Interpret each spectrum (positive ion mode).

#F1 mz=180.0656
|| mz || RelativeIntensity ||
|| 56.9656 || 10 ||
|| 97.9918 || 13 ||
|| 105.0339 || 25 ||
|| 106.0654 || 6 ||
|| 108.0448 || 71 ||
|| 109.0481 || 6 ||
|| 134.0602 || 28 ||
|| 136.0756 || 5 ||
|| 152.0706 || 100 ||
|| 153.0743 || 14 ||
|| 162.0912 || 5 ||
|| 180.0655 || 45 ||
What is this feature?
C9H10NO3+; most likely C9H9NO3 as [M+H]+. No structure assigned. (p = 0.89). It comes off at 20.9 min.
Assigned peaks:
  180.0655 C9H10NO3+ precursor
  152.0706 C8H10NO2+
  136.0756 C8H10NO+
  134.0602 C8H8NO+
  108.0448 C6H6NO+
  106.0654 C7H8N+
  105.0339 C7H5O+

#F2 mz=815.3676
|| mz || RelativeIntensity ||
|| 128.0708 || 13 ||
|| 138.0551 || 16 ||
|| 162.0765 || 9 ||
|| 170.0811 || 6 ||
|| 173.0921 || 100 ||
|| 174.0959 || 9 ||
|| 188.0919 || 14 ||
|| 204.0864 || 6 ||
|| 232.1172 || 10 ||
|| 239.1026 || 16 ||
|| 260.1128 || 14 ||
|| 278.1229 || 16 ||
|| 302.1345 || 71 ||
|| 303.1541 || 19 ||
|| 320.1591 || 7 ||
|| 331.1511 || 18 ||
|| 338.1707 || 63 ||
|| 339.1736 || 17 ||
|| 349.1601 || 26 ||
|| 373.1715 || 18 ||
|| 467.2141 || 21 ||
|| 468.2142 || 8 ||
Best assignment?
By mass alone: 173.0921 C7H13N2O3+, 162.0765 C6H12NO4+, 138.0551 C7H8NO2+, 128.0708 C6H10NO2+. It comes off at 20.5 min.

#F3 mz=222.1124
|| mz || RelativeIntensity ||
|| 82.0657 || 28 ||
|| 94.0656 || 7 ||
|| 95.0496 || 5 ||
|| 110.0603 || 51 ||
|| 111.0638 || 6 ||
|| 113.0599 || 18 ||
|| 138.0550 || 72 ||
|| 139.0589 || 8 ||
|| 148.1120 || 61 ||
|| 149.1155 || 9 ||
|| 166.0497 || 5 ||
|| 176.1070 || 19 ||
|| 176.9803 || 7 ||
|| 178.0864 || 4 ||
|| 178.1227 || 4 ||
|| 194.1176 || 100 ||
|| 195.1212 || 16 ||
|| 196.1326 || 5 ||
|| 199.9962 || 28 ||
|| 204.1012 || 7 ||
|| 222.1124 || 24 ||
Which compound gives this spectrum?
C12H16NO3+; most likely C12H15NO3 as [M+H]+. No structure assigned. (p = 0.82). It comes off at 20.5 min.
Assigned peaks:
  222.1124 C12H16NO3+ precursor
  194.1176 C11H16NO2+
  178.1227 C11H16NO+
  178.0864 C10H12NO2+
  176.1070 C11H14NO+
  166.0497 C8H8NO3+
  148.1120 C10H14N+
  138.0550 C7H8NO2+
  113.0599 C6H9O2+
  110.0603 C6H8NO+
  95.0496 C6H7O+
  94.0656 C6H8N+
  82.0657 C5H8N+

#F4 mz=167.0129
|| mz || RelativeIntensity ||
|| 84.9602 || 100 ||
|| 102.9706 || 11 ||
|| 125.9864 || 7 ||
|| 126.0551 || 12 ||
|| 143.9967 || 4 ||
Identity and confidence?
Probably not a sample metabolite as such: calcium adduct ion, CaC5H7N2O2+. (p = 0.89). It comes off at 20.6 min.

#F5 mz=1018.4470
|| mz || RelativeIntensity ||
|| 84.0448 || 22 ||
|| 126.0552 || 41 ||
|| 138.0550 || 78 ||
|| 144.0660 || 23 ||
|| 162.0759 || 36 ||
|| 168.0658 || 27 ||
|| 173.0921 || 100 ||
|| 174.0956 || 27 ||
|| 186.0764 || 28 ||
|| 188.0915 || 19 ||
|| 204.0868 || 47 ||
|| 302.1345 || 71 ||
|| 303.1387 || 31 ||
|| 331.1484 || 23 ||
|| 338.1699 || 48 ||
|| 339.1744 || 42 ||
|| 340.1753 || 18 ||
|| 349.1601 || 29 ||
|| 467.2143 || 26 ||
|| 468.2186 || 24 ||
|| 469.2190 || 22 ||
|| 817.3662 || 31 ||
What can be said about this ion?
By mass alone: 173.0921 C7H13N2O3+, 168.0658 C8H10NO3+, 144.0660 C6H10NO3+, 138.0550 C7H8NO2+, 126.0552 C6H8NO2+, 84.0448 C4H6NO+. Possible markers: 84.0448 (glutamate or glutamine fragment). It comes off at 20.6 min.

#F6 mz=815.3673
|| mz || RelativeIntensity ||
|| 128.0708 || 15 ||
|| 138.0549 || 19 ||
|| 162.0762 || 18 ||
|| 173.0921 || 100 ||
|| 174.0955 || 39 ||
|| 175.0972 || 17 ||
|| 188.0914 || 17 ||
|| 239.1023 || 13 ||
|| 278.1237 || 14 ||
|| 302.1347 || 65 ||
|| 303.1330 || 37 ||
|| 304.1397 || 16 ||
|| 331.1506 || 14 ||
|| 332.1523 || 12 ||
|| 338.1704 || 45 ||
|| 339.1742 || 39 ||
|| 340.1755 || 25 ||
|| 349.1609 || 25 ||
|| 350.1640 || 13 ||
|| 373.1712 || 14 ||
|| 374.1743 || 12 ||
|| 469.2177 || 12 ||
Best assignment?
By mass alone: 173.0921 C7H13N2O3+, 128.0708 C6H10NO2+. It comes off at 20.6 min.

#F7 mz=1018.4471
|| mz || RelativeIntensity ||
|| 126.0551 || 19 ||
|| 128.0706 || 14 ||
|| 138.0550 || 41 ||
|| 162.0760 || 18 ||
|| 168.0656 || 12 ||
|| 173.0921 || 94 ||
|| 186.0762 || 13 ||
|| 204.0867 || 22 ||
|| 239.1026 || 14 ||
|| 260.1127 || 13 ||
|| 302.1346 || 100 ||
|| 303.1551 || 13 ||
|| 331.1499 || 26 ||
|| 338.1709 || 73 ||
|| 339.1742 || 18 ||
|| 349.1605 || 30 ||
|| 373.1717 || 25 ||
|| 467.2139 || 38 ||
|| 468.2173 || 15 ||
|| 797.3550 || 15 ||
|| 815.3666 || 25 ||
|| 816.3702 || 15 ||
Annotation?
By mass alone: 173.0921 C7H13N2O3+, 138.0550 C7H8NO2+, 126.0551 C6H8NO2+. It comes off at 20.5 min.

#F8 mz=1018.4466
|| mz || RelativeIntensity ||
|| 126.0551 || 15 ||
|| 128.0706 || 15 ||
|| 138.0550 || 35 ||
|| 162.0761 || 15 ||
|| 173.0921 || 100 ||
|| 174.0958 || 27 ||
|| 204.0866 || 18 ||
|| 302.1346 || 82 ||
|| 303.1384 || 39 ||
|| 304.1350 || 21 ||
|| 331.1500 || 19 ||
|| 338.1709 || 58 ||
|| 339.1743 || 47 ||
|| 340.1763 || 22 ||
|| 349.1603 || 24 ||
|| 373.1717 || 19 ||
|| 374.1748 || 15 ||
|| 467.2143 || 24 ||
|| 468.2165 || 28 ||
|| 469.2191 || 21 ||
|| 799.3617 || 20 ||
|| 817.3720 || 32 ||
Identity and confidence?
By mass alone: 173.0921 C7H13N2O3+, 138.0550 C7H8NO2+, 126.0551 C6H8NO2+. It comes off at 20.7 min.

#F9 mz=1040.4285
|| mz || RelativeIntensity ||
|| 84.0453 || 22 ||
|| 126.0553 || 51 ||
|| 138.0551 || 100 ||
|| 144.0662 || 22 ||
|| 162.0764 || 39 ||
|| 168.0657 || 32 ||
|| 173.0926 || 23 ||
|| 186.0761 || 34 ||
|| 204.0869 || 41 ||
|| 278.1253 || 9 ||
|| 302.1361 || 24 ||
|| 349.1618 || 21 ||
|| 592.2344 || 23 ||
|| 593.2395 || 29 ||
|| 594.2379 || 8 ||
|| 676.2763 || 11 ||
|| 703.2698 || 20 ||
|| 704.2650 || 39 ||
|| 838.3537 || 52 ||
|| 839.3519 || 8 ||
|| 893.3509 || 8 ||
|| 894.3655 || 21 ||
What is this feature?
Precursor loses C6H10O4 to 894.3655. By mass alone: 173.0926 C7H13N2O3+, 168.0657 C8H10NO3+, 144.0662 C6H10NO3+, 138.0551 C7H8NO2+, 126.0553 C6H8NO2+, 84.0453 C4H6NO+. Possible markers: 84.0453 (glutamate or glutamine fragment). It comes off at 20.6 min.

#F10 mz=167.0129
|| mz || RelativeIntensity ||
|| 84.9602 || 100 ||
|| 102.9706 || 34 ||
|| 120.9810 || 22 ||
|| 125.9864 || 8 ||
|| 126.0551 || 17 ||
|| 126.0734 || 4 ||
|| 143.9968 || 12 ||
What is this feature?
Probably not a sample metabolite as such: calcium adduct ion, CaC5H7N2O2+. (p = 0.89). It comes off at 21.0 min.

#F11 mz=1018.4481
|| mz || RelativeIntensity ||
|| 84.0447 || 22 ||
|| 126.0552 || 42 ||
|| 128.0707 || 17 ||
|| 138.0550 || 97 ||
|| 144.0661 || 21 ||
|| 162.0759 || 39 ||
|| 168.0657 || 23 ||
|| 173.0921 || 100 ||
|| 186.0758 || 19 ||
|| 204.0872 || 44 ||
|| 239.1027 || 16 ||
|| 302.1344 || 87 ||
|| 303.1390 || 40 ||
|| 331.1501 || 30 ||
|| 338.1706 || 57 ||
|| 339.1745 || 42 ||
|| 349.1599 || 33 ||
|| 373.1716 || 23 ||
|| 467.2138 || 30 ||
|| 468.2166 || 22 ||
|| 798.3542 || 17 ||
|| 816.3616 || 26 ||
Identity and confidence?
By mass alone: 173.0921 C7H13N2O3+, 144.0661 C6H10NO3+, 138.0550 C7H8NO2+, 128.0707 C6H10NO2+, 126.0552 C6H8NO2+, 84.0447 C4H6NO+. Possible markers: 84.0447 (glutamate or glutamine fragment). It comes off at 20.5 min.

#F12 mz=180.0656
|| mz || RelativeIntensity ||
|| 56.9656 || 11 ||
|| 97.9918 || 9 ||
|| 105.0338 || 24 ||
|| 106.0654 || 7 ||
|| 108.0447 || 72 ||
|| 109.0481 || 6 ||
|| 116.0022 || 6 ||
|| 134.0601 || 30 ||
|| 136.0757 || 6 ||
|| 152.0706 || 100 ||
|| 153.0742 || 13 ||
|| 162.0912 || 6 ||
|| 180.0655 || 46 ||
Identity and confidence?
C9H10NO3+; most likely C9H9NO3 as [M+H]+. No structure assigned. (p = 0.89). It comes off at 21.0 min.
Assigned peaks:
  180.0655 C9H10NO3+ precursor
  152.0706 C8H10NO2+
  136.0757 C8H10NO+
  134.0601 C8H8NO+
  108.0447 C6H6NO+
  106.0654 C7H8N+
  105.0338 C7H5O+

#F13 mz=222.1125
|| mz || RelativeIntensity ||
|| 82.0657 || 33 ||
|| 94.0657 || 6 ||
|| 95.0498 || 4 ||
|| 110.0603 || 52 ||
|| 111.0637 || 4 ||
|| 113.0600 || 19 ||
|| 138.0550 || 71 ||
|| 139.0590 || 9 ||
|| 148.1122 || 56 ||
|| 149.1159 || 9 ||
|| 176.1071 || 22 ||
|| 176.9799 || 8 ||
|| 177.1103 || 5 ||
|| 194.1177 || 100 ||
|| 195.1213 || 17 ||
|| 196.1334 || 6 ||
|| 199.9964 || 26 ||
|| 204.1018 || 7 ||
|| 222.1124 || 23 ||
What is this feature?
C12H16NO3+; most likely C12H15NO3 as [M+H]+. No structure assigned. (p = 0.82). It comes off at 20.8 min.
Assigned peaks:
  222.1124 C12H16NO3+ precursor
  204.1018 C12H14NO2+
  194.1177 C11H16NO2+
  176.1071 C11H14NO+
  148.1122 C10H14N+
  138.0550 C7H8NO2+
  113.0600 C6H9O2+
  110.0603 C6H8NO+
  95.0498 C6H7O+
  94.0657 C6H8N+
  82.0657 C5H8N+

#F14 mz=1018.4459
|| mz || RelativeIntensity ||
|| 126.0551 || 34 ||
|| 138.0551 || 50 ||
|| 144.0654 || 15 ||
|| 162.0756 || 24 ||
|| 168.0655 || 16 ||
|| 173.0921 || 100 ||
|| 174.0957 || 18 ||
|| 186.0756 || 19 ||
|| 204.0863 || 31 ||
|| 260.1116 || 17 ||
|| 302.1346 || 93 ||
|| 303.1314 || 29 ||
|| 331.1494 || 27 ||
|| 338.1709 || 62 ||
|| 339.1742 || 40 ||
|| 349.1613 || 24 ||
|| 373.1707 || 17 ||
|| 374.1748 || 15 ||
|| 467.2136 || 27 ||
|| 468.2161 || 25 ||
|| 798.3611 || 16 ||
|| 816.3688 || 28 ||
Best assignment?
By mass alone: 173.0921 C7H13N2O3+, 144.0654 C6H10NO3+, 138.0551 C7H8NO2+, 126.0551 C6H8NO2+. It comes off at 20.7 min.

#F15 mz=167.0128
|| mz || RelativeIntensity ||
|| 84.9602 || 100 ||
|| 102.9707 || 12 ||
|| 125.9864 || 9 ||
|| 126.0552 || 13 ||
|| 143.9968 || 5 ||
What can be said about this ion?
Probably not a sample metabolite as such: calcium adduct ion, CaC5H7N2O2+. (p = 0.89). It comes off at 20.8 min.

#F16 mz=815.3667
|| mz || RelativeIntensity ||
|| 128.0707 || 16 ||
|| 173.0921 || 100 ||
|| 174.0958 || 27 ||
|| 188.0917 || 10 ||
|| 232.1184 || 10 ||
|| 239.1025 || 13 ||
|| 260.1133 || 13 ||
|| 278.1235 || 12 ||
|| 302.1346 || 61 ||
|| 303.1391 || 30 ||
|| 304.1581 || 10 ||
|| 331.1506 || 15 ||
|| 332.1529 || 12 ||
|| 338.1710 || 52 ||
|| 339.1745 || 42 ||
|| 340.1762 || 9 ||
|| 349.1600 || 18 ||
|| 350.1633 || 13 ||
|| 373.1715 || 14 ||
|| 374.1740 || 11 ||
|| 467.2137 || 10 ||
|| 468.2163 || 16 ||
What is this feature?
By mass alone: 173.0921 C7H13N2O3+, 128.0707 C6H10NO2+. It comes off at 20.6 min.

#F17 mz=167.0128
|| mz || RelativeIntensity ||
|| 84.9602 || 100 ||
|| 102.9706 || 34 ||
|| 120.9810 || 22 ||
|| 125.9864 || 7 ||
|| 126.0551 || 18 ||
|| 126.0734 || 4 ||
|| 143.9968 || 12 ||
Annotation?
Probably not a sample metabolite as such: calcium adduct ion, CaC5H7N2O2+. (p = 0.89). It comes off at 20.5 min.

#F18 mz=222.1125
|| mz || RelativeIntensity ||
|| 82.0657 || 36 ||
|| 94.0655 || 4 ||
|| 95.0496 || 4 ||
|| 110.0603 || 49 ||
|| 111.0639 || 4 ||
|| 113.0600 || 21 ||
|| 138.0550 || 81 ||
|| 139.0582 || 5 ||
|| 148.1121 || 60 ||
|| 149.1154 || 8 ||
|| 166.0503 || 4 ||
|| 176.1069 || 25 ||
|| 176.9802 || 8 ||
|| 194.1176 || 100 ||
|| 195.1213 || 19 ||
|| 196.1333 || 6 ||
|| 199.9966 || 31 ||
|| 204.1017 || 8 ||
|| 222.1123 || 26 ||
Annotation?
C12H16NO3+; most likely C12H15NO3 as [M+H]+. No structure assigned. (p = 0.82). It comes off at 21.1 min.
Assigned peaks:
  222.1123 C12H16NO3+ precursor
  204.1017 C12H14NO2+
  194.1176 C11H16NO2+
  176.1069 C11H14NO+
  166.0503 C8H8NO3+
  148.1121 C10H14N+
  138.0550 C7H8NO2+
  113.0600 C6H9O2+
  110.0603 C6H8NO+
  95.0496 C6H7O+
  94.0655 C6H8N+
  82.0657 C5H8N+

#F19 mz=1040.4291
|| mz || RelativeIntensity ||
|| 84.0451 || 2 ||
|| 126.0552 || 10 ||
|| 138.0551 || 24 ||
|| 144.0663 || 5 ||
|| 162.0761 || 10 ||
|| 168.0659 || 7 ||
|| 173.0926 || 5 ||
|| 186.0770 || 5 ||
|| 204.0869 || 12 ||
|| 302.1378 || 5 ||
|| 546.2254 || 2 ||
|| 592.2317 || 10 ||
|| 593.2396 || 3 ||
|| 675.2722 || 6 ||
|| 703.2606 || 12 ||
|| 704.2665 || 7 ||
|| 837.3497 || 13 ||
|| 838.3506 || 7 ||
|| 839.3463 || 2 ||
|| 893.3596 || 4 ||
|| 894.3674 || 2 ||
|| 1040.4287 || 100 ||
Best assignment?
By mass alone: 173.0926 C7H13N2O3+, 168.0659 C8H10NO3+, 144.0663 C6H10NO3+, 138.0551 C7H8NO2+, 126.0552 C6H8NO2+, 84.0451 C4H6NO+. It comes off at 20.6 min.

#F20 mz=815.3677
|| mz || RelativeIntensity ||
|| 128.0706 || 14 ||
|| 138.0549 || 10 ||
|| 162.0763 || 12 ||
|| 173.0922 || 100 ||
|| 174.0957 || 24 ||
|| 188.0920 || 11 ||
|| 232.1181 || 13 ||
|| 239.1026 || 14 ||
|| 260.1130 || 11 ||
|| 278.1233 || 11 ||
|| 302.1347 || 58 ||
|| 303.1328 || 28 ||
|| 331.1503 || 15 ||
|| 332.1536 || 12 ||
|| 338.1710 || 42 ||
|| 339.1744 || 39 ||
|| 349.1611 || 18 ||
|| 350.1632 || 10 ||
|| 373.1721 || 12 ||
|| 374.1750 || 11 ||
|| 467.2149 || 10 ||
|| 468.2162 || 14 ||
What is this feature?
By mass alone: 173.0922 C7H13N2O3+, 128.0706 C6H10NO2+. It comes off at 20.5 min.

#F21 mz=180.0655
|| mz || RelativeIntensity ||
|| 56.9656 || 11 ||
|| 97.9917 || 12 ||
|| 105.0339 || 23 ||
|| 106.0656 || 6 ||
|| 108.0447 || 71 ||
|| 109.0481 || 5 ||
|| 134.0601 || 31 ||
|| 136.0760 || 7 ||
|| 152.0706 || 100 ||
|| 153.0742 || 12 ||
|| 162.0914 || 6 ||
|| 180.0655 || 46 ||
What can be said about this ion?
C9H10NO3+; most likely C9H9NO3 as [M+H]+. No structure assigned. (p = 0.89). It comes off at 20.8 min.
Assigned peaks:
  180.0655 C9H10NO3+ precursor
  152.0706 C8H10NO2+
  136.0760 C8H10NO+
  134.0601 C8H8NO+
  108.0447 C6H6NO+
  106.0656 C7H8N+
  105.0339 C7H5O+

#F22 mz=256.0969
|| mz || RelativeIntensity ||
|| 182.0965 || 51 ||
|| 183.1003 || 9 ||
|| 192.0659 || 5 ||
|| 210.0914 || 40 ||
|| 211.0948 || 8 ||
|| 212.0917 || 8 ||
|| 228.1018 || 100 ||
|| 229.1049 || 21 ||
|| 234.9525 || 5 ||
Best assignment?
Ion formula probably C15H14NO3+. (p = 0.77). It comes off at 21.0 min.
Assigned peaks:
  228.1018 C14H14NO2+
  210.0914 C14H12NO+
  192.0659 C10H10NO3+
  182.0965 C13H12N+

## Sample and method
Organism or sample type: Clostridium difficile
Mass spectrometer: UHPLC dionex 3000- qExactive Focus
Medium: sporulation medium
Strain: 630Δerm
Material: peptidoglycan muropeptides from vegetative cells
Time: 6 h exponential growth
Title: 2020 LCMS CdifficilePGs deacetylation
Keywords: N-deacetylase, Lysozyme, peptidoglycan
